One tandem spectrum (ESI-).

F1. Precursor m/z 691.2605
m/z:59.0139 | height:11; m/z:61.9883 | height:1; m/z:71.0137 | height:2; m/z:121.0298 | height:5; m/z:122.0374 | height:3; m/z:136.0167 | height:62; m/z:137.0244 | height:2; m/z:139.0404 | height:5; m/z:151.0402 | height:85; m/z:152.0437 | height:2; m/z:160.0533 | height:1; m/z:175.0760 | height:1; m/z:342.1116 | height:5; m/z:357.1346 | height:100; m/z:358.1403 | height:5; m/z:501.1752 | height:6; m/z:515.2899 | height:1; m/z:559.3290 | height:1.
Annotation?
Peaks explained: 501.1752 C26H29O10-, 357.1346 C20H21O6-, 151.0402 C8H7O3-, 139.0404 C7H7O3-, 121.0298 C7H5O2-, 59.0139 C2H3O2-. C34H43O15-; most likely C34H44O15 as [M-H]-. No structure assigned. Class: Lignan glycosides. Confidence 0.84. CE 27.5.

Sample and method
Organism listed for the study: Clematis chinensis
Acquired on: Q Exactive
Title: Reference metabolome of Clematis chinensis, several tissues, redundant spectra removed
